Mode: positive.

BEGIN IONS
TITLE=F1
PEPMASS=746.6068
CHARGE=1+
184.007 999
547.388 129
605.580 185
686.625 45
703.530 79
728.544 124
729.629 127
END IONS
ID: Tentative composition C42H85NO7P+. tR 5129 s.

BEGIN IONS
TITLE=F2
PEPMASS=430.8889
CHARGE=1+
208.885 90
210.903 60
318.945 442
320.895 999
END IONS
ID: Reads as inorganic or metal-containing ion. tR 5180 s.

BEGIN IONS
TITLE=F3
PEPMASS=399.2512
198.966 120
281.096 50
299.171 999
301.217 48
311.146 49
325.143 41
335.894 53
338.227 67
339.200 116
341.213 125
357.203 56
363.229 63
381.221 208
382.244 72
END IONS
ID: Tentative composition C18H40O7P+. This scan alone may not settle the call. tR 5198 s.

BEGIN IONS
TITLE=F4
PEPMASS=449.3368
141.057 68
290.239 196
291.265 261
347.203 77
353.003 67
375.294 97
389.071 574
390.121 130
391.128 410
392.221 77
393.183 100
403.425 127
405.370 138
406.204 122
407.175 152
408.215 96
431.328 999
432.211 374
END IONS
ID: Tentative composition C26H45N2O4+. tR 5210 s.

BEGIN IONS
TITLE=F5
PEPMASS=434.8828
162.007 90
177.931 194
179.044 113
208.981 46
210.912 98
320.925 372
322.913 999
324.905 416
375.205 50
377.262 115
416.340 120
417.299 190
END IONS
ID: Reads as inorganic or metal-containing ion. This scan alone may not settle the call. tR 5253 s.

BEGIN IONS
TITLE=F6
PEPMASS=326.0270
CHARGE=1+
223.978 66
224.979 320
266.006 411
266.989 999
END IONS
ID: Candidate ion formulas, none certain: C14H7F3NO5+ (90% of fragment height). Mass differences fit C2H4O2 to 266.006. tR 5279 s.

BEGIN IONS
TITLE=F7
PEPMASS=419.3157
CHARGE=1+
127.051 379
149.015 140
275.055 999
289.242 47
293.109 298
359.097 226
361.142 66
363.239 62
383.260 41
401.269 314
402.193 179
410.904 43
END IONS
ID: Tentative composition C26H43O4+. This scan alone may not settle the call. Much of the strong signal is not assigned to this ion. tR 5281 s.

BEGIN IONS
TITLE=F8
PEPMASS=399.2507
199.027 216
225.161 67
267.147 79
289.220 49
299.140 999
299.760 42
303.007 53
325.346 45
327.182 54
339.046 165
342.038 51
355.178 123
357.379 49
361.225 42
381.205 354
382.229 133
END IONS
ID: Tentative composition C18H40O7P+. This scan alone may not settle the call. Much of the strong signal is not assigned to this ion. tR 5303 s.

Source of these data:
Organism: Homo sapiens
MS platform: LTQ Orbitrap Velos
Study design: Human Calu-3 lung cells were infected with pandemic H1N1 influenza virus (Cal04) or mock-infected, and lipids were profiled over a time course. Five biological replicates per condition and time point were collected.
Run details: time: 0 h; strain: Calu-3; treatment: pandemic H1N1 influenza virus (Cal04); material: cultured lung cells, lipid extract; extract: MPLEx chloroform/methanol, organic phase (lipids); method: lipidomics LC-MS/MS, positive mode, C18 column, LTQ Orbitrap Velos
Project: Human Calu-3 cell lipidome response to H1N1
Keywords: omics, lipidomics, H7N9
Repository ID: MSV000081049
